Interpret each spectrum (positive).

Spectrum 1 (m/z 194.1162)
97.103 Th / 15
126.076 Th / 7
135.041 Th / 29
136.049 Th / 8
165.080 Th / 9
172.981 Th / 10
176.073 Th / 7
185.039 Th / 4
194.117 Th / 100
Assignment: Best ion formula, uncertain: C11H16NO2+. A better scan would help confirm this. RT = 641 s

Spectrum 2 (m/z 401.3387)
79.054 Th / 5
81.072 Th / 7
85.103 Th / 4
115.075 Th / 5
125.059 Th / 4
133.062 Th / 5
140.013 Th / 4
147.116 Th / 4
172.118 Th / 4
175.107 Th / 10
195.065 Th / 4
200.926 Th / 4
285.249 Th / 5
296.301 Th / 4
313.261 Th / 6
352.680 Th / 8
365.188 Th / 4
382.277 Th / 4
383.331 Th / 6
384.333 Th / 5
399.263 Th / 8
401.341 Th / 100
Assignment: The ion is C27H45O2+. A better scan would help confirm this. RT = 661 s

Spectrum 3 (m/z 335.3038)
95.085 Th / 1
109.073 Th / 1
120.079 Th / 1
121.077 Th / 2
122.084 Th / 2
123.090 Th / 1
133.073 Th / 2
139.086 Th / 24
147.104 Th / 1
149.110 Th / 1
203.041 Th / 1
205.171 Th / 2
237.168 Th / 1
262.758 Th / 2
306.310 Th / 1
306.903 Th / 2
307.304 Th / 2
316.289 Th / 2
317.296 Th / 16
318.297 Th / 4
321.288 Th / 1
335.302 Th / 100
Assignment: Best ion formula, uncertain: C21H39N2O+. RT = 645 s.
Peak assignments: 95.085 = C7H11+ | 120.079 = C8H10N+ | 139.086 = C7H11N2O+ | 205.171 = C13H21N2+ | 317.296 = C21H37N2+ loss of H2O | 321.288 = C20H37N2O+ loss of CH2 | 335.302 = C21H39N2O+ precursor

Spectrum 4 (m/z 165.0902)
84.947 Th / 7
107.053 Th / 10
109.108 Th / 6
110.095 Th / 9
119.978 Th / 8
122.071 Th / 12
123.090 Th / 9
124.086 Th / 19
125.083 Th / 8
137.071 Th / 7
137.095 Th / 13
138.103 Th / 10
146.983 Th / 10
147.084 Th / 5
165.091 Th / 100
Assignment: Best ion formula, uncertain: C10H13O2+. RT = 664 s

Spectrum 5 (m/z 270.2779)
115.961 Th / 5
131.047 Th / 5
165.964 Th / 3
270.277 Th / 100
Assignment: Best ion formula, uncertain: C17H36NO+. A better scan would help confirm this. RT = 657 s

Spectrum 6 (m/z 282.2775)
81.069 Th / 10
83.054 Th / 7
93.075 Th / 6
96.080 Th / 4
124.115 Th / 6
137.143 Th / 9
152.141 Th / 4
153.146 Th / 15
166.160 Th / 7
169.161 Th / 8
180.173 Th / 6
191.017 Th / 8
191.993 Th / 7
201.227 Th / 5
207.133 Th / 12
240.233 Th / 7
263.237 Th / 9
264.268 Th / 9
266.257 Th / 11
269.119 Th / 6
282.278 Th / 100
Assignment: Best ion formula, uncertain: C18H36NO+. A better scan would help confirm this. RT = 655 s

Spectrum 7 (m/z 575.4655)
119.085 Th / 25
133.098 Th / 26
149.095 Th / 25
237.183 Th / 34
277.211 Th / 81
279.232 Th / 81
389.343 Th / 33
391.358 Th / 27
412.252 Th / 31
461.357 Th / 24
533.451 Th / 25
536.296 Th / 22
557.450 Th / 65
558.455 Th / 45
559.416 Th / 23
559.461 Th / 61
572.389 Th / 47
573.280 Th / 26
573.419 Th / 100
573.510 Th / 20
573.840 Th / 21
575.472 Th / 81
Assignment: Best ion formula, uncertain: C36H63O5+. RT = 651 s

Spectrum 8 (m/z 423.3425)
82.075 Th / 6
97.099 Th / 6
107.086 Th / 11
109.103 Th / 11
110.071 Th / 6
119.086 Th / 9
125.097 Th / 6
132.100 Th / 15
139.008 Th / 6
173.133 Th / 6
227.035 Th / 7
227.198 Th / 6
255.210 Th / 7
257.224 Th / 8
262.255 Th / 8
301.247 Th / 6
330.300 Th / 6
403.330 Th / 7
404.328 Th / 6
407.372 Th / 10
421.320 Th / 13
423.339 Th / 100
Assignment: Low-mass fragments fit 173.133 C13H17+, 119.086 C9H11+, 107.086 C8H11+. RT = 639 s

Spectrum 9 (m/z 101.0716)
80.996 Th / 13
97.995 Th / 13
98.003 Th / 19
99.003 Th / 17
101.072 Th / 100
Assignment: The ion is C4H9N2O+. A better scan would help confirm this. RT = 657 s

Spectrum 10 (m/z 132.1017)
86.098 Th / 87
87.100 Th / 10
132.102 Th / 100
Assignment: Best ion formula, uncertain: C6H14NO2+. A better scan would help confirm this. RT = 634 s

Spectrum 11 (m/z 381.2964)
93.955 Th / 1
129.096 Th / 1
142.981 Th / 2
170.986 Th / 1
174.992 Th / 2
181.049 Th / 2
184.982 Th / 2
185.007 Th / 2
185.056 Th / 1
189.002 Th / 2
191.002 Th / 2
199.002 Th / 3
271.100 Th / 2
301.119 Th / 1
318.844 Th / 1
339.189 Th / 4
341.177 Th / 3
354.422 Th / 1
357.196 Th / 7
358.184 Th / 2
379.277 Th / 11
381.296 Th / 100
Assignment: Best ion formula, uncertain: C21H42NaO4+. A better scan would help confirm this. RT = 632 s

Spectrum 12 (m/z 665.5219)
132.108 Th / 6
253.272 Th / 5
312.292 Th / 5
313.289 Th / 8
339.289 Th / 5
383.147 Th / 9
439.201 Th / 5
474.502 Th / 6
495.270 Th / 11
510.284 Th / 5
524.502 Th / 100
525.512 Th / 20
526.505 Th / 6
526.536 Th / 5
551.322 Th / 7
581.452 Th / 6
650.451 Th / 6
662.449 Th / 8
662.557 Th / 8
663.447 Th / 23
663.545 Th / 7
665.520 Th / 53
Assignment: Ion C35H74N2O7P+, likely [M+H]+ of C35H73N2O7P; structure open. Class: Organic phosphoric acids and derivatives. A better scan would help confirm this. RT = 657 s.
Peak assignments: 313.289 = C23H37+ | 339.289 = C21H39O3+ | 474.502 = C33H64N+ | 524.502 = C33H66NO3+ | 581.452 = C31H66O7P+ loss of C4H8N2 | 665.520 = C35H74N2O7P+ precursor

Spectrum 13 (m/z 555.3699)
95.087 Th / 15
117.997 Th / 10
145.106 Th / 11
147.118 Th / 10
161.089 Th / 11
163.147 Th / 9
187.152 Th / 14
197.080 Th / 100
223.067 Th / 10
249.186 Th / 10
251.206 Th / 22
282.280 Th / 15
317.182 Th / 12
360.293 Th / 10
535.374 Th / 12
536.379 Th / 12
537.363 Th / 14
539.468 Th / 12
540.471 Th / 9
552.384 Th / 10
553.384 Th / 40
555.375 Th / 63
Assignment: Neutral losses: H2O to 537.363. RT = 657 s

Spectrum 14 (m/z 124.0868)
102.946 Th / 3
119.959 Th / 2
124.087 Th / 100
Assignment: Best ion formula, uncertain: C6H10N3+. A better scan would help confirm this. RT = 637 s

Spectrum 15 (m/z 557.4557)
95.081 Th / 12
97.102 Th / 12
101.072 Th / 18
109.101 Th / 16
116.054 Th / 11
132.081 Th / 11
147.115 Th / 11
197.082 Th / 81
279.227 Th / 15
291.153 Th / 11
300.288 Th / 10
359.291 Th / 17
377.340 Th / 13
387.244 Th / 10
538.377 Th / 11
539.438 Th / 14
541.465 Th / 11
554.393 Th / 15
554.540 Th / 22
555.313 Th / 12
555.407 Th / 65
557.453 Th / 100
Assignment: Best ion formula, uncertain: C36H61O4+. A better scan would help confirm this. RT = 654 s

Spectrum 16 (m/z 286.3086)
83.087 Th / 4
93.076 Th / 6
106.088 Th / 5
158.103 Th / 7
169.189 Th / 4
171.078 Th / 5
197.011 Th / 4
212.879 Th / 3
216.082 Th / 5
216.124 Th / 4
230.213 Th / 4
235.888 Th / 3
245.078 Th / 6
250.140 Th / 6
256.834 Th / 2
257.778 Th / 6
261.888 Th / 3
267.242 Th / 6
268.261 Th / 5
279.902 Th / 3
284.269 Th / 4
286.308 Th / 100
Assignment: Best ion formula, uncertain: C18H40NO+. A better scan would help confirm this. RT = 650 s

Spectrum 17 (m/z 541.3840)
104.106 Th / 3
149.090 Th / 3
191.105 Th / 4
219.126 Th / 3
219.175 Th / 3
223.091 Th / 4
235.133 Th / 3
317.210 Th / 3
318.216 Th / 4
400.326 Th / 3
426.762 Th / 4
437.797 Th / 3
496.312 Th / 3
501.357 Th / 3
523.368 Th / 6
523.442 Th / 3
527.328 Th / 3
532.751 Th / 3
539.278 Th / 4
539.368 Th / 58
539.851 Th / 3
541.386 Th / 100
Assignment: Best ion formula, uncertain: C34H53O5+. A better scan would help confirm this. RT = 641 s

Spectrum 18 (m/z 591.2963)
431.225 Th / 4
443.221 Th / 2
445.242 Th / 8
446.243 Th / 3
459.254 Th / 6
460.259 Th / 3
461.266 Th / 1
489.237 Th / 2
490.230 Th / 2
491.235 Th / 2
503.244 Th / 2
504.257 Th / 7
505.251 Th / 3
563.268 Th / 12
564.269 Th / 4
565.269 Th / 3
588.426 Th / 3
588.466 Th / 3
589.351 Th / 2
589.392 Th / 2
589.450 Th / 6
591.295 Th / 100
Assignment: Neutral losses: C2H4 to 563.268, C5H8O4 to 459.254, C6H10O4 to 445.242. RT = 648 s

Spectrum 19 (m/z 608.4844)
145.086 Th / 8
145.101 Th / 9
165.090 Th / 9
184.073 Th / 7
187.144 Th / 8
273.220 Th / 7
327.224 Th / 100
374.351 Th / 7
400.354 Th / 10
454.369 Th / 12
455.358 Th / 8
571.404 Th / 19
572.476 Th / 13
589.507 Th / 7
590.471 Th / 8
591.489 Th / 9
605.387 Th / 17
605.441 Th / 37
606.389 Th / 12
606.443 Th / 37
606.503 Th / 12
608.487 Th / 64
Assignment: Best ion formula, uncertain: C36H66NO6+. Another ion of the same compound would help confirm this. Some main peaks are unassigned, so the spectrum may be mixed. RT = 632 s

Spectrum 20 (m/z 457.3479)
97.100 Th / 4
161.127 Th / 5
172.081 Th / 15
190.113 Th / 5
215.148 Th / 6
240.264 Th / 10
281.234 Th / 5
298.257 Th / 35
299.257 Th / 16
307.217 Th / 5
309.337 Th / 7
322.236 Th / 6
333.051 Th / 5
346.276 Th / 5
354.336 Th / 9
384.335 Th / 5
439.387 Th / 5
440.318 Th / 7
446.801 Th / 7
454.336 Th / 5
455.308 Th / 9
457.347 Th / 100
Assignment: Low-mass fragments fit 97.100 C7H13+. RT = 665 s

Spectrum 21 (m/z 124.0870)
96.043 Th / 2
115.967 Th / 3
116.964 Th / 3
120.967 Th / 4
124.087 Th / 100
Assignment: Best ion formula, uncertain: C6H10N3+. RT = 667 s

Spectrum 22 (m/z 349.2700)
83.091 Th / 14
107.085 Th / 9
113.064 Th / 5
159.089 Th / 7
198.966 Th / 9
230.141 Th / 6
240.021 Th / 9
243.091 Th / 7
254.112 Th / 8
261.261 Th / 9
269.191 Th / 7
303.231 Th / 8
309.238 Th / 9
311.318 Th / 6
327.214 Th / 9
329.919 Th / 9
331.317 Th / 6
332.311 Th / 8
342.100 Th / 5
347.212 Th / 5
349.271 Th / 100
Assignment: Best ion formula, uncertain: C22H37O3+. A better scan would help confirm this. RT = 648 s

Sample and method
Organism: Mus musculus
MS platform: maXis
Preparation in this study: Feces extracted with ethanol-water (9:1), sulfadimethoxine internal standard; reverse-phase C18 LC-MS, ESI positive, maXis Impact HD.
Extract: ethanol-water (9:1)
Strain: FVB
Material: feces
Health: NASH driven HCC, TGFbrko
Antibiotics: none
Method: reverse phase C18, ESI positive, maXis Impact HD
Time: 5 months
Treatment: high-fat diet
Study: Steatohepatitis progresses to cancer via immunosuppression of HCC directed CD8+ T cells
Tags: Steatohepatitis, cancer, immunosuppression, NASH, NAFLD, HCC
